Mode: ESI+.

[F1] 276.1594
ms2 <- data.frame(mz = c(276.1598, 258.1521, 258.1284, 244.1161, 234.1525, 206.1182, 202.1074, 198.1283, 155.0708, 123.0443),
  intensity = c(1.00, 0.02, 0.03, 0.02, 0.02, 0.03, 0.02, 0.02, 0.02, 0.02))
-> Best ion formula, uncertain: C16H22NO3+. (p = 0.56). Eluted at 176 s.
Peaks:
  123.0443 C7H7O2+ loss of C9H15NO
  155.0708 C8H11O3+ loss of C8H11N
  198.1283 C14H16N+ loss of C2H6O3
  206.1182 C12H16NO2+ loss of C4H6O
  276.1598 C16H22NO3+ precursor

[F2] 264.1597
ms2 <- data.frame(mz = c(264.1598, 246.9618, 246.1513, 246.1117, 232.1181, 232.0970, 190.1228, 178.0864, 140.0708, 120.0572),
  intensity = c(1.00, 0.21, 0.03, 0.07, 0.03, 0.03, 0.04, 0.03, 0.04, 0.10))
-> Likely formula C15H21NO3 ([M+H]+, ion C15H22NO3+). Eluted at 165 s.

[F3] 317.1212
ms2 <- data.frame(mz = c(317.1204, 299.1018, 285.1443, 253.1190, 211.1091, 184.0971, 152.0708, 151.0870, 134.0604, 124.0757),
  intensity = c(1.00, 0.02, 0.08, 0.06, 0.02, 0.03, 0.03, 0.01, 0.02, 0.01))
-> Best ion formula, uncertain: C12H22NaO8+. Another ion of the same compound would help confirm this. Eluted at 185 s.

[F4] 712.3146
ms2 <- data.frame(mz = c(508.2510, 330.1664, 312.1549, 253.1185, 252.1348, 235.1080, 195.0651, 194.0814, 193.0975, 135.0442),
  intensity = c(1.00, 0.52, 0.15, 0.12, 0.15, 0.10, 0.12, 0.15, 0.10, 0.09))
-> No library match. Tentative formulas, best first: C29H50N3O17+ (100% of fragment height). Eluted at 184 s.

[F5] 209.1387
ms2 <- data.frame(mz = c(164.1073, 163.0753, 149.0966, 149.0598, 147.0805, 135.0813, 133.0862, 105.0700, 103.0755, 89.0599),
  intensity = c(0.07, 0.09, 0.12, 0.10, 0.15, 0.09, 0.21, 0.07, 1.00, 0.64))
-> [M+H]+ of C9H20O5; a weak lead is COCCOCCOCCOCCO or something close to it. (p = 0.52). Eluted at 168 s.
Chance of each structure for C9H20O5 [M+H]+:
  COCCOCCOCCOCCO 0.42
  not listed 0.58
Peaks:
  89.0599 C4H9O2+ loss of C5H12O3
  103.0755 C5H11O2+ loss of C4H10O3
  105.0700 C8H9+ loss of CH12O5
  133.0862 C6H13O3+ loss of C3H8O2

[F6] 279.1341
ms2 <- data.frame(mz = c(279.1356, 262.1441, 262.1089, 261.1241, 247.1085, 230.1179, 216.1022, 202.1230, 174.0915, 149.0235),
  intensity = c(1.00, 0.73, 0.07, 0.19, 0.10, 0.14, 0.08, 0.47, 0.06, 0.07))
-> Best ion formula, uncertain: C14H19N2O4+. This scan alone may not settle the call. Eluted at 164 s.

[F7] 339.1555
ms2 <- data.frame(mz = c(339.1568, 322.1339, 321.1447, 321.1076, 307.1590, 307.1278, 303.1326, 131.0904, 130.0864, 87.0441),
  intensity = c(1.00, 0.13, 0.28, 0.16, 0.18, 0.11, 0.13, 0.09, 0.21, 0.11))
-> Best ion formula, uncertain: C16H23N2O6+. (p = 0.52). Eluted at 161 s.
Peaks:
  87.0441 C4H7O2+
  130.0864 C6H12NO2+
  321.1447 C16H21N2O5+ loss of H2O
  339.1568 C16H23N2O6+ precursor

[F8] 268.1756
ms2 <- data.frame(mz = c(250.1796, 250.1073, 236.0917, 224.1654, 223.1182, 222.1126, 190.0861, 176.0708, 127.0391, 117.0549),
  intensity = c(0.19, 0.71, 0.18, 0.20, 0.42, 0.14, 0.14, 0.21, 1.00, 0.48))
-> Best ion formula, uncertain: C11H26NO6+. This scan alone may not settle the call. Eluted at 171 s.

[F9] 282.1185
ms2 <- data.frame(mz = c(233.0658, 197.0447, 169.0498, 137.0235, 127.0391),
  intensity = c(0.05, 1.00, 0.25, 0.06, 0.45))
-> Likely formula C10H16O8 ([M+NH4]+, ion C10H20NO8+). (p = 0.89). Eluted at 158 s.
Peaks:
  127.0391 C6H7O3+ loss of C4H13NO5
  137.0235 C7H5O3+ loss of C3H15NO5
  169.0498 C8H9O4+ loss of C2H11NO4
  197.0447 C9H9O5+ loss of CH11NO3
  233.0658 C9H13O7+ loss of CH7NO

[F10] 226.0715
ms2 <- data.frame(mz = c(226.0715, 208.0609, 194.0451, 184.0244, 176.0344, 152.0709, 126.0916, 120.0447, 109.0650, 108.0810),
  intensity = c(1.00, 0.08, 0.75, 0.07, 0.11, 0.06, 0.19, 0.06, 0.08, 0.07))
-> Best ion formula, uncertain: C10H12NO5+. The call may need more than this one scan. (p = 0.57). Eluted at 174 s.
Peaks:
  108.0810 C7H10N+ loss of C3H2O5
  109.0650 C7H9O+ loss of C3H3NO4
  120.0447 C7H6NO+ loss of C3H6O4
  126.0916 C7H12NO+ loss of C3O4
  152.0709 C8H10NO2+ loss of C2H2O3
  176.0344 C9H6NO3+ loss of CH6O2
  184.0244 C7H6NO5+ loss of C3H6
  194.0451 C9H8NO4+ loss of CH4O
  208.0609 C10H10NO4+ loss of H2O
  226.0715 C10H12NO5+ precursor

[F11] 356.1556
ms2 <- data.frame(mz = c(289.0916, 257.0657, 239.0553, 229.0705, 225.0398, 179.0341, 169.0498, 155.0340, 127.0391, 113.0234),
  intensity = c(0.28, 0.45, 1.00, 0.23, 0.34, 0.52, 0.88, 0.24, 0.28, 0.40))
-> Likely formula C13H22O10 ([M+NH4]+, ion C13H26NO10+). (p = 0.89). Eluted at 158 s.
Peaks:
  113.0234 C5H5O3+
  127.0391 C6H7O3+
  155.0340 C7H7O4+
  169.0498 C8H9O4+ loss of C5H17NO6
  179.0341 C9H7O4+ loss of C4H19NO6
  225.0398 C10H9O6+ loss of C3H17NO4
  229.0705 C10H13O6+ loss of C3H13NO4
  239.0553 C11H11O6+ loss of C2H15NO4
  257.0657 C11H13O7+ loss of C2H13NO3
  289.0916 C12H17O8+ loss of CH9NO2

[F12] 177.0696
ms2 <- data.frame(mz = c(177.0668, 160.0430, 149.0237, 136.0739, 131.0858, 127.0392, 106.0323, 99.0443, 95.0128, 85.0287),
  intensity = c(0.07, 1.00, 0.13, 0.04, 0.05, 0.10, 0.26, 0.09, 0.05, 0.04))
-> Likely formula C6H12N2O2S ([M+H]+, ion C6H13N2O2S+). Class: Carboxylic acids and derivatives. (p = 0.73). Eluted at 166 s.
Peaks:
  85.0287 C4H5O2+ loss of C2H8N2S
  95.0128 C5H3O2+ loss of CH10N2S
  99.0443 C5H7O2+ loss of CH6N2S
  106.0323 C3H8NOS+ loss of C3H5NO
  160.0430 C6H10NO2S+ loss of NH3

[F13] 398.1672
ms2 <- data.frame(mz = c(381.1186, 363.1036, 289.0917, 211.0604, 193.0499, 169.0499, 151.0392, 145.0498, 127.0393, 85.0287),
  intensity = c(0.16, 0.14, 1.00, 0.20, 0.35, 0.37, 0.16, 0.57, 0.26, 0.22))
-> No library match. No formula scored well. Low-mass fragments fit 169.0499 C8H9O4+, 145.0498 C6H9O4+, 127.0393 C6H7O3+, 85.0287 C4H5O2+. Eluted at 180 s.

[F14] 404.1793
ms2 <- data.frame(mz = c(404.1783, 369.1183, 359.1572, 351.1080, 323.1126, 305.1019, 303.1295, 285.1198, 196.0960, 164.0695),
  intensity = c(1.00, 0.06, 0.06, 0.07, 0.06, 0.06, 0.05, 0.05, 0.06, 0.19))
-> Likely metal adduct ion. (p = 0.65). Eluted at 183 s.

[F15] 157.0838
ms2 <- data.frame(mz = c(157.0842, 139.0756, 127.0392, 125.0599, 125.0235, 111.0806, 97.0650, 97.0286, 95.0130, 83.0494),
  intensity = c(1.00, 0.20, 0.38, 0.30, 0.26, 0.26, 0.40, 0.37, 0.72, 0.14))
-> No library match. No formula scored well. Low-mass fragments fit 97.0286 C5H5O2+, 83.0494 C5H7O+. Eluted at 157 s.

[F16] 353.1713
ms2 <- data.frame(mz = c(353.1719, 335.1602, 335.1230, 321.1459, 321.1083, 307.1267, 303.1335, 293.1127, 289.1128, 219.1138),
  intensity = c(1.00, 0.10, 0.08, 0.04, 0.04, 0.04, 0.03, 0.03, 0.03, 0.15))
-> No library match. No formula scored well. Precursor loses H2O to 335.1602, CH4O to 321.1459. Eluted at 187 s.

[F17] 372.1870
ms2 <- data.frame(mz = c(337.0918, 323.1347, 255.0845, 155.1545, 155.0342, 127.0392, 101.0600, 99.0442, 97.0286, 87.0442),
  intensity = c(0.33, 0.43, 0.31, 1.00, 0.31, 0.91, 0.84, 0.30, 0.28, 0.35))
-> Likely formula C14H26O10 ([M+NH4]+, ion C14H30NO10+). (p = 0.89). Eluted at 167 s.
Peaks:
  87.0442 C4H7O2+
  97.0286 C5H5O2+
  99.0442 C5H7O2+
  101.0600 C5H9O2+
  127.0392 C6H7O3+
  155.0342 C7H7O4+
  323.1347 C13H23O9+ loss of CH7NO

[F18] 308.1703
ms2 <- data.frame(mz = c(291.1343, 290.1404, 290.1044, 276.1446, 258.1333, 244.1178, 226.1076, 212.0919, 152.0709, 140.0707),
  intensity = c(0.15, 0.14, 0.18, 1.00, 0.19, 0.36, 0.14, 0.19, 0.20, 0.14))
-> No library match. Tentative formulas, best first: C13H26NO7+ (73% of fragment height). Precursor loses CH4O to 276.1446. Eluted at 180 s.

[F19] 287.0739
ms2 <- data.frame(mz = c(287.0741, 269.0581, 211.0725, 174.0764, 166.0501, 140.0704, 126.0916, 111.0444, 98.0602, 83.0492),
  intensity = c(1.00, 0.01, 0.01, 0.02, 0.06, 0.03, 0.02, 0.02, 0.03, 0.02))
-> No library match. No formula scored well. Low-mass fragments fit 140.0704 C7H10NO2+, 111.0444 C6H7O2+, 98.0602 C5H8NO+, 83.0492 C5H7O+. Eluted at 154 s.

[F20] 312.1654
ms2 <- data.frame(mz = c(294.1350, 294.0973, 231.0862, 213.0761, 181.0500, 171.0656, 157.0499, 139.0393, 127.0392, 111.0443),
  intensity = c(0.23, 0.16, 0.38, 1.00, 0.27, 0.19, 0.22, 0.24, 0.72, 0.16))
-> Likely formula C12H22O8 ([M+NH4]+, ion C12H26NO8+). (p = 0.89). Eluted at 190 s.
Peaks:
  111.0443 C6H7O2+
  127.0392 C6H7O3+ loss of C6H19NO5
  139.0393 C7H7O3+ loss of C5H19NO5
  157.0499 C7H9O4+ loss of C5H17NO4
  171.0656 C8H11O4+ loss of C4H15NO4
  181.0500 C9H9O4+ loss of C3H17NO4
  213.0761 C10H13O5+ loss of C2H13NO3
  231.0862 C10H15O6+ loss of C2H11NO2

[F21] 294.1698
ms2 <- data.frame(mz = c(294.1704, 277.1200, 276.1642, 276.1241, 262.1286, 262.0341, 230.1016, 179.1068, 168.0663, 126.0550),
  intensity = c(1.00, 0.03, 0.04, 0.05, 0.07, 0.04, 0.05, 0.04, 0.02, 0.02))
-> Composition C16H24NO4+; not identified further. This scan alone may not settle the call. Eluted at 169 s.

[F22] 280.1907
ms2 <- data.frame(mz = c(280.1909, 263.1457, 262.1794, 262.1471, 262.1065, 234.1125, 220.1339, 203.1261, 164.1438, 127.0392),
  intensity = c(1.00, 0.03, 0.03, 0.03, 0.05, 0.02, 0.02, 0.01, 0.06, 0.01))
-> Best ion formula, uncertain: C16H26NO3+. (p = 0.56). Eluted at 161 s.
Peaks:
  127.0392 C6H7O3+ loss of C10H19N
  164.1438 C11H18N+ loss of C5H8O3
  220.1339 C13H18NO2+ loss of C3H8O
  262.1794 C16H24NO2+ loss of H2O
  280.1909 C16H26NO3+ precursor

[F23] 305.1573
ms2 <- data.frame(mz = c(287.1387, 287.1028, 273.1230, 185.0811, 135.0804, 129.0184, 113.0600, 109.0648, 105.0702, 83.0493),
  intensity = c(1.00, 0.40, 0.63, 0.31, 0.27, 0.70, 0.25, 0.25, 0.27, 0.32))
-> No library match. No formula scored well. Low-mass fragments fit 135.0804 C9H11O+, 113.0600 C6H9O2+, 109.0648 C7H9O+, 105.0702 C8H9+, 83.0493 C5H7O+. Eluted at 176 s.

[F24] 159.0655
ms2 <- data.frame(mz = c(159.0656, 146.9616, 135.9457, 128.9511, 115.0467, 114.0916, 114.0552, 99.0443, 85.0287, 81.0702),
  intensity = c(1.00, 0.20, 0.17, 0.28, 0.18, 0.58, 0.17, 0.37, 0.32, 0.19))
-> Likely formula C7H10O4 ([M+H]+, ion C7H11O4+). Eluted at 164 s.

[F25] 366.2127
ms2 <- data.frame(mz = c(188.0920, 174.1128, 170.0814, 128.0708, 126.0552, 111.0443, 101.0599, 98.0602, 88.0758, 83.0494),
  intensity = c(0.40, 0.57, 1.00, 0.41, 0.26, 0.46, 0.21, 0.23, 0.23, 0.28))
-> Likely formula C16H31NO8 ([M+H]+, ion C16H32NO8+). Class: Organooxygen compounds. (p = 0.87). Eluted at 161 s.
Peaks:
  83.0494 C5H7O+
  88.0758 C4H10NO+
  98.0602 C5H8NO+
  101.0599 C5H9O2+
  111.0443 C6H7O2+
  126.0552 C6H8NO2+
  128.0708 C6H10NO2+
  170.0814 C8H12NO3+ loss of C8H20O5
  174.1128 C8H16NO3+ loss of C8H16O5
  188.0920 C8H14NO4+ loss of C8H18O4

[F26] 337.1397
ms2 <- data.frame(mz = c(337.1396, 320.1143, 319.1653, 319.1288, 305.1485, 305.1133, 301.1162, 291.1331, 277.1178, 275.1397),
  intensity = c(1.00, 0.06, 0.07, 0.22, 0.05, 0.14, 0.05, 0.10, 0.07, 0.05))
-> Likely formula C16H20N2O6 ([M+H]+, ion C16H21N2O6+). (p = 0.74). Eluted at 175 s.
Peaks:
  275.1397 C15H19N2O3+ loss of CH2O3
  277.1178 C14H17N2O4+ loss of C2H4O2
  305.1133 C15H17N2O5+ loss of CH4O
  319.1288 C16H19N2O5+ loss of H2O
  320.1143 C16H18NO6+ loss of NH3
  337.1396 C16H21N2O6+ precursor

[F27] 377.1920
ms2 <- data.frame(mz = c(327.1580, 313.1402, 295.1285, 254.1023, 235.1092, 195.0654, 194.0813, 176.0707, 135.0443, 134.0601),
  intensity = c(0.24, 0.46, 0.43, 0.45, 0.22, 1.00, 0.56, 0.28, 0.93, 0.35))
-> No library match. No formula scored well. Eluted at 192 s.

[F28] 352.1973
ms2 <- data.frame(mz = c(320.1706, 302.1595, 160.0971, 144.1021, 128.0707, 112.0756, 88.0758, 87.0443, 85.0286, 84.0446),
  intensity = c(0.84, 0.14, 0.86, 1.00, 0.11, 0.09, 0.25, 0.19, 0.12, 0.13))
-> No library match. Tentative formulas, best first: C15H30NO8+ (93% of fragment height). Assuming C15H30NO8+: assigned ions: 320.1706 C14H26NO7+, 302.1595 C14H24NO6+, 160.0971 C7H14NO3+, 87.0443 C4H7O2+, 85.0286 C4H5O2+. Precursor loses CH4O to 320.1706. Eluted at 153 s.

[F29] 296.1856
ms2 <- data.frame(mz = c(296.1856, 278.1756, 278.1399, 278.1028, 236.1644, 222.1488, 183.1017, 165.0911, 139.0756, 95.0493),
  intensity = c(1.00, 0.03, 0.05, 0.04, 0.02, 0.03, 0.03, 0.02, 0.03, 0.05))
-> Best ion formula, uncertain: C16H26NO4+. (p = 0.80). Eluted at 178 s.
Peaks:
  95.0493 C6H7O+
  139.0756 C8H11O2+ loss of C8H15NO2
  165.0911 C10H13O2+ loss of C6H13NO2
  183.1017 C10H15O3+ loss of C6H11NO
  222.1488 C13H20NO2+ loss of C3H6O2
  236.1644 C14H22NO2+ loss of C2H4O2
  278.1756 C16H24NO3+ loss of H2O
  296.1856 C16H26NO4+ precursor

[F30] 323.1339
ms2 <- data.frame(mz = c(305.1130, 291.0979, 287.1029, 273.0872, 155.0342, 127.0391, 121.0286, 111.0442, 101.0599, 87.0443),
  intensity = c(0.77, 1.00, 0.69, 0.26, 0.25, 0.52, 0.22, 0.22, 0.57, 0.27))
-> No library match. No formula scored well. Low-mass fragments fit 127.0391 C6H7O3+, 111.0442 C6H7O2+, 101.0599 C5H9O2+, 87.0443 C4H7O2+. Eluted at 166 s.

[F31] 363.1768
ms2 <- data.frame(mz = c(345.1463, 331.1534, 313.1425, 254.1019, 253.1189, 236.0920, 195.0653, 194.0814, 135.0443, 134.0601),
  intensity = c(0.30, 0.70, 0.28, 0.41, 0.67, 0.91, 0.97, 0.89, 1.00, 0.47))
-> Likely formula C15H26N2O8 ([M+H]+, ion C15H27N2O8+). (p = 0.79). Eluted at 182 s.
Peaks:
  134.0601 C8H8NO+
  135.0443 C8H7O2+
  194.0814 C10H12NO3+ loss of C5H15NO5
  195.0653 C10H11O4+ loss of C5H16N2O4
  236.0920 C12H14NO4+ loss of C3H13NO4
  253.1189 C12H17N2O4+ loss of C3H10O4
  254.1019 C12H16NO5+ loss of C3H11NO3

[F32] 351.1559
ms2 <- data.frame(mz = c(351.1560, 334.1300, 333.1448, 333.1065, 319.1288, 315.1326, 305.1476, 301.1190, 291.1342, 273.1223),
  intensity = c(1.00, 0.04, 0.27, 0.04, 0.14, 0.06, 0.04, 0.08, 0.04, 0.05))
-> Best ion formula, uncertain: C17H23N2O6+. (p = 0.85). Eluted at 188 s.
Peaks:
  291.1342 C15H19N2O4+ loss of C2H4O2
  301.1190 C16H17N2O4+ loss of CH6O2
  319.1288 C16H19N2O5+ loss of CH4O
  333.1448 C17H21N2O5+ loss of H2O
  334.1300 C17H20NO6+ loss of NH3
  351.1560 C17H23N2O6+ precursor

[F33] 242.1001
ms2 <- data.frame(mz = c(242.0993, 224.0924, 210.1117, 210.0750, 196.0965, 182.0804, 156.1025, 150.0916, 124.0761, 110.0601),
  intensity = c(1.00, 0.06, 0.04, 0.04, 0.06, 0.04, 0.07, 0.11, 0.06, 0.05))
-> Best ion formula, uncertain: C9H17NNaO5+. (p = 0.72). Eluted at 168 s.
Peaks:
  110.0601 C6H8NO+ loss of C3H9NaO4
  124.0761 C7H10NO+ loss of C2H7NaO4
  150.0916 C9H12NO+ loss of H5NaO4
  156.1025 C8H14NO2+ loss of CH3NaO3
  182.0804 C9H12NO3+ loss of H5NaO2
  242.0993 C9H17NNaO5+ precursor

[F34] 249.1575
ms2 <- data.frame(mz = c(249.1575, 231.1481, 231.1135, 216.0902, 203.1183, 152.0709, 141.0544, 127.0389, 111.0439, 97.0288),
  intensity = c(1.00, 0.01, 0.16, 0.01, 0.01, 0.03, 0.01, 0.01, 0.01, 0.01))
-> Composition C12H22N2NaO2+; not identified further. Another ion of the same compound would help confirm this. Eluted at 173 s.

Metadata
Source given for the study: Coral reef
Setting: coral reef, Mo'orea (mesocosm incubation)
Material: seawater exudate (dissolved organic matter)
Title: IIN - Coral Reef Metabolites Moorea
Keywords: GNPS, iin, coral reef, Moorea
Accession: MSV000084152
